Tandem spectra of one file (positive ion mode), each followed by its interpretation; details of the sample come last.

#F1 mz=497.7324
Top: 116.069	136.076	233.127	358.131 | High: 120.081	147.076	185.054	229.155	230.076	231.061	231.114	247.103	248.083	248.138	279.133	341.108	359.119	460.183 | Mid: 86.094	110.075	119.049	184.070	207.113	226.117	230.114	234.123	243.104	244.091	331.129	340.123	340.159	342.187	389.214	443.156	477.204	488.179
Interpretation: Low-mass fragments fit 120.081 C8H10N+, 116.069 C5H10NO2+. Often a marker: 120.081 (phenylalanine immonium); isomers are possible. No confident formula. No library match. Observed at 4.6 min.

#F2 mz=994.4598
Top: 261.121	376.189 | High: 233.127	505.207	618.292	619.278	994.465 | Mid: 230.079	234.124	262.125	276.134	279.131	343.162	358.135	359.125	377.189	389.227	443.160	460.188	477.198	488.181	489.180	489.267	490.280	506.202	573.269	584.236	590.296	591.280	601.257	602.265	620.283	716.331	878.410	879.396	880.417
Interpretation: Ion formula probably C47H65N10O14+. What was isolated is the M+1 isotope of that ion. Observed at 4.6 min.

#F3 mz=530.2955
Top: 229.153 [C11H21N2O3+] | High: 155.080 | Mid: 120.080 [C8H10N+]	127.085	183.145	186.121	217.134 [C13H17N2O+]	230.155	284.125 | Low: 86.100	126.057	132.101 [C6H14NO2+]	141.102	167.082	169.096	173.126	197.122	201.122	205.096	211.140	213.122	214.119	215.138	219.138	230.119	244.131	245.124 [C9H17N4O4+]	256.132	274.152	285.124	300.157	302.150	369.212	376.227	397.204	399.207
Interpretation: Tentatively CCC(C)C(NC(=O)C1CCCN1C(=O)C(Cc1ccccc1)NC(=O)C1CCCN1C(=O)CN)C(=O)O or a related isomer (C27H39N5O6, [M+H]+). Likely class: Polypeptides. Observed at 4.6 min.
Possible structures for C27H39N5O6 [M+H]+ (probability): 0.29 CCC(C)C(NC(=O)C1CCCN1C(=O)C(Cc1ccccc1)NC(=O)C1CCCN1C(=O)CN)C(=O)O | 0.17 CC(C)CC(NC(=O)C1CCCN1C(=O)C(Cc1ccccc1)NC(=O)C1CCCN1C(=O)CN)C(=O)O | 0.54 not listed

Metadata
Organism or sample type: Staphylococcus aureus
Mass spectrometer: impact
Sample metadata: method: positive polarity, MS2; medium: RPMI + 10% LB; strain: D592; time: 2.25 h
Project: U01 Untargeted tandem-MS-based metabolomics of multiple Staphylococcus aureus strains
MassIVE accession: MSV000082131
